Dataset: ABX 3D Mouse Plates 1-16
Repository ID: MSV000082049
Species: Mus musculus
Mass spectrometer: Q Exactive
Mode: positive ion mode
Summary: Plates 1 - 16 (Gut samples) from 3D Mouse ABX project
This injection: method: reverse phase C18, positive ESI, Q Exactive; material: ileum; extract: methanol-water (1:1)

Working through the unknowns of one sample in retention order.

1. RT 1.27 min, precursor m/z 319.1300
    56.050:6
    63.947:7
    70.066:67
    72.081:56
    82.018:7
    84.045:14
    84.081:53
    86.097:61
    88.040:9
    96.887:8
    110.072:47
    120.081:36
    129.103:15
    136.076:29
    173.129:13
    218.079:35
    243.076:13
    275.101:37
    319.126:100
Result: By mass alone: 136.076 C8H10NO+, 129.103 C6H13N2O+, 120.081 C8H10N+, 88.040 C3H6NO2+, 86.097 C5H12N+, 84.081 C5H10N+, 84.045 C4H6NO+, 72.081 C4H10N+, 70.066 C4H8N+, 56.050 C3H6N+. Commonly read as 136.076 (tyrosine immonium), 120.081 (phenylalanine immonium), 86.097 (leucine or isoleucine immonium), though other structures fit.

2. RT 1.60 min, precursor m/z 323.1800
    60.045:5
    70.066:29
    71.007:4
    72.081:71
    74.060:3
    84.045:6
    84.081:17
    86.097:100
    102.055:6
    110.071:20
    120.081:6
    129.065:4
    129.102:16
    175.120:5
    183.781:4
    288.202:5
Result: By mass alone: 120.081 C8H10N+, 102.055 C4H8NO2+, 86.097 C5H12N+, 84.081 C5H10N+, 84.045 C4H6NO+, 72.081 C4H10N+, 70.066 C4H8N+, 60.045 C2H6NO+. Commonly read as 86.097 (leucine or isoleucine immonium), 84.081 (lysine or pipecolate immonium), 70.066 (proline immonium), though other structures fit. Tentative formulas, best first: C13H27N2O7+ 0.11.

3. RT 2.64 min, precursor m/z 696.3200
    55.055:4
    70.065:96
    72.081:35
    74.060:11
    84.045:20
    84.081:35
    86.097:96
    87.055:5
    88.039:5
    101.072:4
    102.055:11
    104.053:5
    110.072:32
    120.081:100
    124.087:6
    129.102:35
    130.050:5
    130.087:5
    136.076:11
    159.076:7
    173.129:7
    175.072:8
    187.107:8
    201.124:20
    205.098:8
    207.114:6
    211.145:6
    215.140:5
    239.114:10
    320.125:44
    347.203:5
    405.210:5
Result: By mass alone: 159.076 C6H11N2O3+, 136.076 C8H10NO+, 130.087 C6H12NO2+, 129.102 C6H13N2O+, 124.087 C6H10N3+, 120.081 C8H10N+, 102.055 C4H8NO2+, 88.039 C3H6NO2+, 87.055 C3H7N2O+, 86.097 C5H12N+, 84.081 C5H10N+, 84.045 C4H6NO+, 74.060 C3H8NO+, 72.081 C4H10N+, 70.065 C4H8N+. Commonly read as 120.081 (phenylalanine immonium), 86.097 (leucine or isoleucine immonium), 84.081 (lysine or pipecolate immonium), though other structures fit.

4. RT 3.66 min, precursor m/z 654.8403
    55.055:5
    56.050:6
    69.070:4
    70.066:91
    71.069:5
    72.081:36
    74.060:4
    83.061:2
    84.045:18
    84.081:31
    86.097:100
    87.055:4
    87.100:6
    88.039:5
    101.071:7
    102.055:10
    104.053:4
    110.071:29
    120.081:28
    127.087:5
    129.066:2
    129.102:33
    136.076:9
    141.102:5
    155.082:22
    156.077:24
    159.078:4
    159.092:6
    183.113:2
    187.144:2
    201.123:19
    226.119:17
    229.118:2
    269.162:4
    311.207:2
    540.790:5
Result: By mass alone: 159.092 C10H11N2+, 156.077 C6H10N3O2+, 155.082 C7H11N2O2+, 136.076 C8H10NO+, 120.081 C8H10N+, 110.071 C5H8N3+, 102.055 C4H8NO2+, 101.071 C4H9N2O+, 86.097 C5H12N+, 84.081 C5H10N+, 84.045 C4H6NO+, 72.081 C4H10N+, 70.066 C4H8N+, 56.050 C3H6N+. Commonly read as 120.081 (phenylalanine immonium), 110.071 (histidine immonium), 86.097 (leucine or isoleucine immonium), though other structures fit.

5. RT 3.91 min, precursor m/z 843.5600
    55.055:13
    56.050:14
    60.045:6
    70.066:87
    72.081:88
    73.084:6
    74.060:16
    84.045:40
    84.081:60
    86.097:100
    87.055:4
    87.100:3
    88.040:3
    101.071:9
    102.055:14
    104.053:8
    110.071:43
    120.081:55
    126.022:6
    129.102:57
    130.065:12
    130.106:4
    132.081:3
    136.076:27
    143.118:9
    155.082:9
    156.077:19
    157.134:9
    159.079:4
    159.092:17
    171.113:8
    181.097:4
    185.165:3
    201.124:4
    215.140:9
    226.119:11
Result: By mass alone: 171.113 C8H15N2O2+, 159.092 C10H11N2+, 156.077 C6H10N3O2+, 143.118 C7H15N2O+, 130.065 C9H8N+, 129.102 C6H13N2O+, 120.081 C8H10N+, 110.071 C5H8N3+, 102.055 C4H8NO2+, 101.071 C4H9N2O+, 86.097 C5H12N+, 84.081 C5H10N+, 84.045 C4H6NO+, 74.060 C3H8NO+, 72.081 C4H10N+, 70.066 C4H8N+, 60.045 C2H6NO+, 56.050 C3H6N+, 55.055 C4H7+. Commonly read as 159.092 (tryptophan immonium), 120.081 (phenylalanine immonium), 110.071 (histidine immonium), though other structures fit.

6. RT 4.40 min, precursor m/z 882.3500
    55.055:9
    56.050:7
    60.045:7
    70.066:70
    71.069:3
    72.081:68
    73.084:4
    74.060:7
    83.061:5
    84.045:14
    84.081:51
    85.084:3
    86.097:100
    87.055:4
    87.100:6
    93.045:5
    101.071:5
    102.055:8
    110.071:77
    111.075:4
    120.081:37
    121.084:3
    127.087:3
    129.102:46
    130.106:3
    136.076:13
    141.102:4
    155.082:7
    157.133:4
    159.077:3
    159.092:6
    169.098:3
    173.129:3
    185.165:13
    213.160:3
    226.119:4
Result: By mass alone: 159.092 C10H11N2+, 136.076 C8H10NO+, 129.102 C6H13N2O+, 120.081 C8H10N+, 110.071 C5H8N3+, 102.055 C4H8NO2+, 101.071 C4H9N2O+, 86.097 C5H12N+, 84.081 C5H10N+, 84.045 C4H6NO+, 83.061 C4H7N2+, 74.060 C3H8NO+, 72.081 C4H10N+, 70.066 C4H8N+, 60.045 C2H6NO+, 56.050 C3H6N+, 55.055 C4H7+. Commonly read as 120.081 (phenylalanine immonium), 110.071 (histidine immonium), 86.097 (leucine or isoleucine immonium), though other structures fit.

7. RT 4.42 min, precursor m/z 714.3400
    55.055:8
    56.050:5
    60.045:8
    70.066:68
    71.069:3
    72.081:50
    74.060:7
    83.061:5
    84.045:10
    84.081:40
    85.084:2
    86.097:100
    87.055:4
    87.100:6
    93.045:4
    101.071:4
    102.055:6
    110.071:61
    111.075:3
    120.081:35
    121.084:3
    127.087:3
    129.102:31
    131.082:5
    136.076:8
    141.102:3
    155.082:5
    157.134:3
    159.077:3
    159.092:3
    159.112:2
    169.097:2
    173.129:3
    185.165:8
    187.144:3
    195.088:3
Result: By mass alone: 155.082 C7H11N2O2+, 136.076 C8H10NO+, 131.082 C5H11N2O2+, 129.102 C6H13N2O+, 120.081 C8H10N+, 110.071 C5H8N3+, 102.055 C4H8NO2+, 86.097 C5H12N+, 84.081 C5H10N+, 84.045 C4H6NO+, 74.060 C3H8NO+, 72.081 C4H10N+, 70.066 C4H8N+, 60.045 C2H6NO+, 56.050 C3H6N+, 55.055 C4H7+. Commonly read as 120.081 (phenylalanine immonium), 110.071 (histidine immonium), 86.097 (leucine or isoleucine immonium), though other structures fit.

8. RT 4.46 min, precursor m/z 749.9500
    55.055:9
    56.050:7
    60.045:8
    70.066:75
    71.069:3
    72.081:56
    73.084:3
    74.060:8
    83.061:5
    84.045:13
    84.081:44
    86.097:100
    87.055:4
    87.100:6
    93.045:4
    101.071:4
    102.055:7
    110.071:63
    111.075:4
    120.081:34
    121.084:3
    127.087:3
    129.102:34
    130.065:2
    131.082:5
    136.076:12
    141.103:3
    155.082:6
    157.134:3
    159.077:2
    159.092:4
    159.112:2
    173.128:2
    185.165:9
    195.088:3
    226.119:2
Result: By mass alone: 155.082 C7H11N2O2+, 136.076 C8H10NO+, 131.082 C5H11N2O2+, 129.102 C6H13N2O+, 120.081 C8H10N+, 110.071 C5H8N3+, 102.055 C4H8NO2+, 86.097 C5H12N+, 84.081 C5H10N+, 84.045 C4H6NO+, 83.061 C4H7N2+, 74.060 C3H8NO+, 72.081 C4H10N+, 70.066 C4H8N+, 60.045 C2H6NO+, 56.050 C3H6N+, 55.055 C4H7+. Commonly read as 120.081 (phenylalanine immonium), 110.071 (histidine immonium), 86.097 (leucine or isoleucine immonium), though other structures fit.

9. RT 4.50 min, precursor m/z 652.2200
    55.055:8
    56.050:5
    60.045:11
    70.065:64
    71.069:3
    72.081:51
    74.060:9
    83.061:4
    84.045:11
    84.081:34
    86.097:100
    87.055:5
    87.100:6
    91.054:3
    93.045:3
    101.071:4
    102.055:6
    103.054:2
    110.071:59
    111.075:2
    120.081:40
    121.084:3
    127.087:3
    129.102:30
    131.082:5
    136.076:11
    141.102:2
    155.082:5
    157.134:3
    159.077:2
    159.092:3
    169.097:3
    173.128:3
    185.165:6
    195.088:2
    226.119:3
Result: By mass alone: 155.082 C7H11N2O2+, 136.076 C8H10NO+, 129.102 C6H13N2O+, 120.081 C8H10N+, 110.071 C5H8N3+, 102.055 C4H8NO2+, 87.055 C3H7N2O+, 86.097 C5H12N+, 84.081 C5H10N+, 84.045 C4H6NO+, 74.060 C3H8NO+, 72.081 C4H10N+, 70.065 C4H8N+, 60.045 C2H6NO+, 56.050 C3H6N+, 55.055 C4H7+. Commonly read as 120.081 (phenylalanine immonium), 110.071 (histidine immonium), 86.097 (leucine or isoleucine immonium), though other structures fit. Tentative formulas, best first: C25H38N3O17+ 0.19.

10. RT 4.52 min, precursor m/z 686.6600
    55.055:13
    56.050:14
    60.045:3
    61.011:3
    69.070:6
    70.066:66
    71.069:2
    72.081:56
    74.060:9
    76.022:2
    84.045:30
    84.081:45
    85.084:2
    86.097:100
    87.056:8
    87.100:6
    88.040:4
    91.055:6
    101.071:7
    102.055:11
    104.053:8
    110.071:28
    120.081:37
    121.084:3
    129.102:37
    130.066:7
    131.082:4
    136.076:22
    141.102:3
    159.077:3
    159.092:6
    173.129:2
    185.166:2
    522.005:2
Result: By mass alone: 159.092 C10H11N2+, 136.076 C8H10NO+, 130.066 C9H8N+, 129.102 C6H13N2O+, 120.081 C8H10N+, 110.071 C5H8N3+, 102.055 C4H8NO2+, 101.071 C4H9N2O+, 91.055 C7H7+, 87.056 C3H7N2O+, 86.097 C5H12N+, 84.081 C5H10N+, 84.045 C4H6NO+, 74.060 C3H8NO+, 72.081 C4H10N+, 70.066 C4H8N+, 69.070 C5H9+, 56.050 C3H6N+, 55.055 C4H7+. Commonly read as 136.076 (tyrosine immonium), 120.081 (phenylalanine immonium), 110.071 (histidine immonium), though other structures fit. Tentative formulas, best first: C41H88N3O2S+ 0.08.

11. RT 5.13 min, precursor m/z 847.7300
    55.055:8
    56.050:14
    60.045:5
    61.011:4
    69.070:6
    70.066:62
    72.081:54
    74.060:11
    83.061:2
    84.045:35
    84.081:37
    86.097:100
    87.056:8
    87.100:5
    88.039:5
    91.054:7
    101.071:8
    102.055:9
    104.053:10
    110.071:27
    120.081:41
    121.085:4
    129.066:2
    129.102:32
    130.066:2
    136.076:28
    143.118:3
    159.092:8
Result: By mass alone: 159.092 C10H11N2+, 136.076 C8H10NO+, 120.081 C8H10N+, 102.055 C4H8NO2+, 101.071 C4H9N2O+, 91.054 C7H7+, 88.039 C3H6NO2+, 87.056 C3H7N2O+, 86.097 C5H12N+, 84.081 C5H10N+, 84.045 C4H6NO+, 74.060 C3H8NO+, 72.081 C4H10N+, 70.066 C4H8N+, 69.070 C5H9+, 60.045 C2H6NO+, 56.050 C3H6N+, 55.055 C4H7+. Commonly read as 136.076 (tyrosine immonium), 120.081 (phenylalanine immonium), 86.097 (leucine or isoleucine immonium), though other structures fit.

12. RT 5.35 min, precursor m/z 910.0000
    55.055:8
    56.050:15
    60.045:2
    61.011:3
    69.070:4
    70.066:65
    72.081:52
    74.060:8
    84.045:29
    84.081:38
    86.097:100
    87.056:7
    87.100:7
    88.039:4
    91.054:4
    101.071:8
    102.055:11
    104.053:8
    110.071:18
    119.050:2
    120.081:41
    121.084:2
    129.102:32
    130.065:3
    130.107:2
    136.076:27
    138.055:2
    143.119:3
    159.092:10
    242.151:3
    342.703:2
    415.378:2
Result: By mass alone: 159.092 C10H11N2+, 136.076 C8H10NO+, 129.102 C6H13N2O+, 120.081 C8H10N+, 102.055 C4H8NO2+, 101.071 C4H9N2O+, 87.056 C3H7N2O+, 86.097 C5H12N+, 84.081 C5H10N+, 84.045 C4H6NO+, 74.060 C3H8NO+, 72.081 C4H10N+, 70.066 C4H8N+, 56.050 C3H6N+, 55.055 C4H7+. Commonly read as 136.076 (tyrosine immonium), 120.081 (phenylalanine immonium), 86.097 (leucine or isoleucine immonium), though other structures fit.

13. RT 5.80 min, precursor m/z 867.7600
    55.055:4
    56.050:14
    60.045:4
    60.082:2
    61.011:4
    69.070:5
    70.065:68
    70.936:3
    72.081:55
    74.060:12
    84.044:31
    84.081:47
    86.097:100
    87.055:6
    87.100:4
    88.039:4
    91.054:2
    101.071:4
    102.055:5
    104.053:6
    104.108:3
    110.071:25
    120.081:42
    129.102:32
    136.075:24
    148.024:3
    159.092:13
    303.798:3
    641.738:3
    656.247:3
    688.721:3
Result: By mass alone: 159.092 C10H11N2+, 120.081 C8H10N+, 110.071 C5H8N3+, 87.055 C3H7N2O+, 86.097 C5H12N+, 84.081 C5H10N+, 84.044 C4H6NO+, 74.060 C3H8NO+, 72.081 C4H10N+, 70.065 C4H8N+, 69.070 C5H9+, 56.050 C3H6N+. Commonly read as 120.081 (phenylalanine immonium), 110.071 (histidine immonium), 86.097 (leucine or isoleucine immonium), though other structures fit.

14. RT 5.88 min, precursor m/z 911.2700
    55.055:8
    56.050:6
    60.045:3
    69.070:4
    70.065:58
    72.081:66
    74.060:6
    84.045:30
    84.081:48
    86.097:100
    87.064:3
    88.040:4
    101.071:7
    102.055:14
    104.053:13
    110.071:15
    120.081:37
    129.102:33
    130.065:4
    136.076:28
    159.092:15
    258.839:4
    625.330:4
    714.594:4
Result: By mass alone: 159.092 C10H11N2+, 136.076 C8H10NO+, 120.081 C8H10N+, 110.071 C5H8N3+, 102.055 C4H8NO2+, 101.071 C4H9N2O+, 86.097 C5H12N+, 84.081 C5H10N+, 84.045 C4H6NO+, 74.060 C3H8NO+, 72.081 C4H10N+, 70.065 C4H8N+, 56.050 C3H6N+, 55.055 C4H7+. Commonly read as 136.076 (tyrosine immonium), 120.081 (phenylalanine immonium), 86.097 (leucine or isoleucine immonium), though other structures fit.

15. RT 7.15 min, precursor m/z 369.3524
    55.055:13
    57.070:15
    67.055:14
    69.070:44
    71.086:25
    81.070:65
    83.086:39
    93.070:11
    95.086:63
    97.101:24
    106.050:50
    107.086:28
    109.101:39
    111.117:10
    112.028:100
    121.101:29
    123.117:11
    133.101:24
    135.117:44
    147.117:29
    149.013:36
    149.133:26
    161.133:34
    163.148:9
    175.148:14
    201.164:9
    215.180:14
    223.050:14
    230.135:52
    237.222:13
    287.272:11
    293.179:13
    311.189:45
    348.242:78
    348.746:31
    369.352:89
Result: Best ion formula, uncertain: C27H45+. Confidence 0.71.
Annotated peaks: 369.352 C27H45+ precursor; 215.180 C16H23+ (loss of C11H22); 201.164 C15H21+ (loss of C12H24); 175.148 C13H19+ (loss of C14H26); 163.148 C12H19+; 161.133 C12H17+; 149.133 C11H17+; 147.117 C11H15+; 135.117 C10H15+; 133.101 C10H13+; 123.117 C9H15+; 121.101 C9H13+; 111.117 C8H15+; 109.101 C8H13+; 107.086 C8H11+; 97.101 C7H13+; 95.086 C7H11+; 93.070 C7H9+; 83.086 C6H11+; 81.070 C6H9+; 71.086 C5H11+; 69.070 C5H9+; 67.055 C5H7+; 57.070 C4H9+; 55.055 C4H7+

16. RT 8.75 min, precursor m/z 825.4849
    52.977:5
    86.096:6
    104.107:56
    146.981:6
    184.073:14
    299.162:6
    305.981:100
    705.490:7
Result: By mass alone: 104.107 C5H14NO+, 86.096 C5H12N+. Commonly read as 104.107 (choline), though other structures fit.
